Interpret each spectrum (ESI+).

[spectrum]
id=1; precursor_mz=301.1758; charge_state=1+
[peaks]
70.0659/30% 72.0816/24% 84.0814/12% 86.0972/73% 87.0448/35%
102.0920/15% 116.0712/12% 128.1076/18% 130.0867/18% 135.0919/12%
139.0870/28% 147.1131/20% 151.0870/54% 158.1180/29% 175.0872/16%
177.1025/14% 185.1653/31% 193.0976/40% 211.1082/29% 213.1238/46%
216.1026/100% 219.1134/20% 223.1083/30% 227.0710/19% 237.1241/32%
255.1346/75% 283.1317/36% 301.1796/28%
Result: Ion formula C14H25N2O5+; adduct and structure open. A better scan would help confirm this. Confidence 0.93. RT = 6.2 min

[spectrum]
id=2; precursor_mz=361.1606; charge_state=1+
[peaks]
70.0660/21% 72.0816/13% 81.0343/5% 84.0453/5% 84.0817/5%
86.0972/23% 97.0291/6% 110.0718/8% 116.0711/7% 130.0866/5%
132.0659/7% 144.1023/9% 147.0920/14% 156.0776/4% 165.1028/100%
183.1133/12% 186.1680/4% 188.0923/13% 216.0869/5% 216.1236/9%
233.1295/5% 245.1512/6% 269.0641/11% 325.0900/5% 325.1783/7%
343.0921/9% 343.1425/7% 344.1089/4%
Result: Ion formula probably C15H25N2O8+. Confidence 0.53. RT = 6.2 min

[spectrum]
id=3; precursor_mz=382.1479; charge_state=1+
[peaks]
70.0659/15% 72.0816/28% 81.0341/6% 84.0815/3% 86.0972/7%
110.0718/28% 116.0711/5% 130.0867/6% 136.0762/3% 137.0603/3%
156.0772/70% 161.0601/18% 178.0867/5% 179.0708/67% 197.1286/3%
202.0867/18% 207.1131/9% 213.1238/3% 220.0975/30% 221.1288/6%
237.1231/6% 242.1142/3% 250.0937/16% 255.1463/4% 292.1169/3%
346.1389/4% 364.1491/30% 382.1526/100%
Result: Precursor loses C6H10O5 to 220.0975, C6H12O6 to 202.0867, C8H13NO5 to 179.0708. Fragments with one fitting formula: 156.0772 C6H10N3O2+, 110.0718 C5H8N3+, 86.0972 C5H12N+, 72.0816 C4H10N+, 70.0659 C4H8N+. RT = 6.2 min

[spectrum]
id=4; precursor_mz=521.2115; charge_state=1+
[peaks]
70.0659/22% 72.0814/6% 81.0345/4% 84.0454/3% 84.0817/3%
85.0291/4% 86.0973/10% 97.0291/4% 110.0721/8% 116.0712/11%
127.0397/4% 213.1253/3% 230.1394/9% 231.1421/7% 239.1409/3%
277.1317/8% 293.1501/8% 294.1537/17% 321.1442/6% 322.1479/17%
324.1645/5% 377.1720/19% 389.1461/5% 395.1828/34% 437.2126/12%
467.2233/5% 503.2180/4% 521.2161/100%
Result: Fragments with one fitting formula: 116.0712 C5H10NO2+, 110.0721 C5H8N3+, 86.0973 C5H12N+, 72.0814 C4H10N+, 70.0659 C4H8N+. RT = 6.2 min

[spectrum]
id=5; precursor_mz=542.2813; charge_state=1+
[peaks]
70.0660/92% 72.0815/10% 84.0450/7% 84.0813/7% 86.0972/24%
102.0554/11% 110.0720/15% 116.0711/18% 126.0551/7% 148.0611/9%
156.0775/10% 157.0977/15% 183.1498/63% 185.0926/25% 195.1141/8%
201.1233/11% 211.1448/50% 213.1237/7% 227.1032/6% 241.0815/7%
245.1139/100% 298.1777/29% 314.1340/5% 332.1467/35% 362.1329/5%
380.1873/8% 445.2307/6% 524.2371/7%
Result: Fragments with one fitting formula: 157.0977 C7H13N2O2+, 116.0711 C5H10NO2+, 110.0720 C5H8N3+, 86.0972 C5H12N+, 70.0660 C4H8N+. RT = 6.2 min

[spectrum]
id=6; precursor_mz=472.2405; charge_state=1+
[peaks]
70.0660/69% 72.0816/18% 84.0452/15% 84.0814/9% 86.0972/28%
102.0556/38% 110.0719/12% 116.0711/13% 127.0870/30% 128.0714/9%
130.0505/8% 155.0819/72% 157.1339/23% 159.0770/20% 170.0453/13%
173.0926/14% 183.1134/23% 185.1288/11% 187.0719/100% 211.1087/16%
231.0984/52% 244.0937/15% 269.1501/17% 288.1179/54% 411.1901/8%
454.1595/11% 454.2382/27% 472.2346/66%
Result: Fragments with one fitting formula: 155.0819 C7H11N2O2+, 127.0870 C6H11N2O+, 102.0556 C4H8NO2+, 86.0972 C5H12N+, 70.0660 C4H8N+. RT = 6.2 min

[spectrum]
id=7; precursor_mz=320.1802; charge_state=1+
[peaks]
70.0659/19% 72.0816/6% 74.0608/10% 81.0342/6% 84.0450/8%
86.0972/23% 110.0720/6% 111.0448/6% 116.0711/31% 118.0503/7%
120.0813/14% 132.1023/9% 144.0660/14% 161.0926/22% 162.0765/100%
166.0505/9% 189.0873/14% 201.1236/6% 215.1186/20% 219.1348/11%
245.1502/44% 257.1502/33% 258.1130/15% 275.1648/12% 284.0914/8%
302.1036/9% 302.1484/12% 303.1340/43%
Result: Precursor loses C2H5NO2 to 245.1502. Fragments with one fitting formula: 161.0926 C6H13N2O3+, 144.0660 C6H10NO3+, 116.0711 C5H10NO2+, 86.0972 C5H12N+, 70.0659 C4H8N+. RT = 6.2 min

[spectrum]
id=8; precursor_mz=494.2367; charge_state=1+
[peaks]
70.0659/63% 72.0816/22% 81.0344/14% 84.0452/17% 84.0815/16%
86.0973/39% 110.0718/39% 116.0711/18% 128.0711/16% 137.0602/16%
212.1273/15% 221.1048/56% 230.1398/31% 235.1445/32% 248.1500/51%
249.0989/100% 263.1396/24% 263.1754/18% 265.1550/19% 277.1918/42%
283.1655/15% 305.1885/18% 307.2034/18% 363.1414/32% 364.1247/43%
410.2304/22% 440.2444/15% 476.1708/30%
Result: Fragments with one fitting formula: 116.0711 C5H10NO2+, 110.0718 C5H8N3+, 86.0973 C5H12N+, 72.0816 C4H10N+, 70.0659 C4H8N+. RT = 6.2 min

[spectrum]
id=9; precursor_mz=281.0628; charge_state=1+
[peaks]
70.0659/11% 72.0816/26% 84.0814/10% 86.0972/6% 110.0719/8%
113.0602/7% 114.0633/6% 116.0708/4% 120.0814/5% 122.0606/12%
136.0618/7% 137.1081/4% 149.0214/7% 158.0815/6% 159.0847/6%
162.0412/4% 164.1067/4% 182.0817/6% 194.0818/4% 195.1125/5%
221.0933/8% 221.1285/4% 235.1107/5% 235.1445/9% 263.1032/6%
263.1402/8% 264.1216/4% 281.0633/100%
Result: Precursor loses C5H8O4 to 149.0214. Fragments with one fitting formula: 116.0708 C5H10NO2+, 113.0602 C6H9O2+, 72.0816 C4H10N+, 70.0659 C4H8N+. RT = 6.2 min

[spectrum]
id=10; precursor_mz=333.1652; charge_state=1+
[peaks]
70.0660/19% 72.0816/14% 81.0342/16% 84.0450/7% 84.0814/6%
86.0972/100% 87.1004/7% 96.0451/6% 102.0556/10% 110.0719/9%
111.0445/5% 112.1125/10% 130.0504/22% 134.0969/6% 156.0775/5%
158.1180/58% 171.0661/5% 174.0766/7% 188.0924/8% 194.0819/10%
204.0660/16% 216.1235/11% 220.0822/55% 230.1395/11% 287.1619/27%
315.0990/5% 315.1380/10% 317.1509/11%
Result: C14H25N2O7+; most likely C14H24N2O7 as [M+H]+. No structure assigned. Confidence 0.84. RT = 6.2 min

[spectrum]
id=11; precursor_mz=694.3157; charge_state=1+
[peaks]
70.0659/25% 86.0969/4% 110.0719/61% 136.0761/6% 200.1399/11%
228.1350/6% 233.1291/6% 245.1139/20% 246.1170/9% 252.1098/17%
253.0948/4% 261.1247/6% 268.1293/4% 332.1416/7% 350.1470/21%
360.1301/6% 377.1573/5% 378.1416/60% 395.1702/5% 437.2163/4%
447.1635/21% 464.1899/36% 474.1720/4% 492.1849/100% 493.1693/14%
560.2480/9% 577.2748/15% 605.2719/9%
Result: Ranked ion formulas (unconfirmed): C31H49N3NaO13+ (100% of fragment height). Fragments with one fitting formula: 136.0761 C8H10NO+, 110.0719 C5H8N3+, 70.0659 C4H8N+. RT = 6.2 min

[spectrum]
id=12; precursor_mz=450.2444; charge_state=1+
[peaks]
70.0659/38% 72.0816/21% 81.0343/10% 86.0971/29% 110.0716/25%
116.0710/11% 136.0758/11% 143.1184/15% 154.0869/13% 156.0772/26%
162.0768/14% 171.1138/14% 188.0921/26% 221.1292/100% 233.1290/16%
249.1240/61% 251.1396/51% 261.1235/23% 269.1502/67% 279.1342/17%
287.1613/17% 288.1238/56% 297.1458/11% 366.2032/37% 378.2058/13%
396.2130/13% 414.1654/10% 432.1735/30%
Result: Ion formula probably C19H36N3O9+. This ion alone may not settle the call. Confidence 0.64. RT = 6.2 min

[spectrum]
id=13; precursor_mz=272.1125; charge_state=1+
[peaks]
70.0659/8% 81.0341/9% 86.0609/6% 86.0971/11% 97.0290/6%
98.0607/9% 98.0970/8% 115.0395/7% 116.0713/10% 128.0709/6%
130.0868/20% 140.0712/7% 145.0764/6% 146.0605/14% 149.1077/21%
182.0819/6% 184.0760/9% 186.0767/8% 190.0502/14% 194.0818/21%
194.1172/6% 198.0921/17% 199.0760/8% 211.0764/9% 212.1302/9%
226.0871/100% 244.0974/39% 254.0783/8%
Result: Ion formula probably C12H18NO6+. Possibly formed in the source. RT = 6.2 min

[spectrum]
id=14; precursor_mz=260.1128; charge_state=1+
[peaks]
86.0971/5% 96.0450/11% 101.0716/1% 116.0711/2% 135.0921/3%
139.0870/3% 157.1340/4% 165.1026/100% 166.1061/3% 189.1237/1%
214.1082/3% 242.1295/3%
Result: Ion formula C11H18NO6+; adduct and structure open. This ion alone may not settle the call. Some main peaks are unassigned, so the spectrum may be mixed. RT = 6.2 min

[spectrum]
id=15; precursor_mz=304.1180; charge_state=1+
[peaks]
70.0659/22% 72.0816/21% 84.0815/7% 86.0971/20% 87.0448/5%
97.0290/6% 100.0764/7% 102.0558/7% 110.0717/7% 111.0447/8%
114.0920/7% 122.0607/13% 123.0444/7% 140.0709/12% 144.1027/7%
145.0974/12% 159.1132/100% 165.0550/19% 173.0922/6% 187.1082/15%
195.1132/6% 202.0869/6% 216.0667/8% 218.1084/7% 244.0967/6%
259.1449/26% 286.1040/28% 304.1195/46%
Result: Ion formula probably C16H18NO5+. This ion alone may not settle the call. RT = 6.2 min

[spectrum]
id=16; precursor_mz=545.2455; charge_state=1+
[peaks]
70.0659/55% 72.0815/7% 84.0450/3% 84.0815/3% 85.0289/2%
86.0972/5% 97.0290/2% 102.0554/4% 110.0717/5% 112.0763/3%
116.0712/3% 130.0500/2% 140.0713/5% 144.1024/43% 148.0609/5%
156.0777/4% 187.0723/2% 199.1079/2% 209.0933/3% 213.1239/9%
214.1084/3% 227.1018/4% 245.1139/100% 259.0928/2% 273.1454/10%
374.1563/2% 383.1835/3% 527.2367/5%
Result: Fragments with one fitting formula: 144.1024 C7H14NO2+, 140.0713 C7H10NO2+, 110.0717 C5H8N3+, 72.0815 C4H10N+, 70.0659 C4H8N+. RT = 6.2 min

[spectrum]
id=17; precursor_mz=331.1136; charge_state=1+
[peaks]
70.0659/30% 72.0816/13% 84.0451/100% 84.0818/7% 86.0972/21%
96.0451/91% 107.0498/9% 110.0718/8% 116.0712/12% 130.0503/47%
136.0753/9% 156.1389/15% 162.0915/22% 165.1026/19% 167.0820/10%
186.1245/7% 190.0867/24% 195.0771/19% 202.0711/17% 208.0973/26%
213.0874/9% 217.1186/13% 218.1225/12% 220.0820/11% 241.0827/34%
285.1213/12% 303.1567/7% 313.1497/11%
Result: Ranked ion formulas (unconfirmed): C13H19N2O8+ (89% of fragment height). Top candidate: [M+H]+ of C13H18N2O8. Precursor loses C5H7NO3 to 202.0711. Fragments with one fitting formula: 130.0503 C5H8NO3+, 96.0451 C5H6NO+, 86.0972 C5H12N+, 84.0451 C4H6NO+, 70.0659 C4H8N+. RT = 6.2 min

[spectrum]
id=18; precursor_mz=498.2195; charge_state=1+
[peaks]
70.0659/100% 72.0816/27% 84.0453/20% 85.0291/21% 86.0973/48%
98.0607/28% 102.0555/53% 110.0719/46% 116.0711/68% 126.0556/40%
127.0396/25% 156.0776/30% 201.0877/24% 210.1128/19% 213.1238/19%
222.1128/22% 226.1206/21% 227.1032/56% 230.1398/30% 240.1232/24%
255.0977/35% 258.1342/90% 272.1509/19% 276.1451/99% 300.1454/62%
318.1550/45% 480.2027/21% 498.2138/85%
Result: Fragments with one fitting formula: 116.0711 C5H10NO2+, 110.0719 C5H8N3+, 102.0555 C4H8NO2+, 86.0973 C5H12N+, 70.0659 C4H8N+. RT = 6.2 min

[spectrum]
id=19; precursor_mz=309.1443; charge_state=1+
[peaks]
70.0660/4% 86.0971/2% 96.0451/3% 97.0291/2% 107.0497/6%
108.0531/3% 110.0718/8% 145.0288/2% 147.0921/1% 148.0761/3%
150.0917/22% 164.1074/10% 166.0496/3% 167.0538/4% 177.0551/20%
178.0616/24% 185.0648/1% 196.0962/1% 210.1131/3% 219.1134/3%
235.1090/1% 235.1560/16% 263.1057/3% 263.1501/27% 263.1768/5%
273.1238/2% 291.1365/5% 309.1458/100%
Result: Ion formula probably C15H21N2O5+. RT = 6.2 min

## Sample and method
Source given for the study: cereal vinegar sediment (food)
Acquired on: Q Exactive HF-X
Run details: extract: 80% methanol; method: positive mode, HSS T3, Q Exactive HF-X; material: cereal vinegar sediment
Data set: LC-MS raw data for cereal vinegar sediments
MassIVE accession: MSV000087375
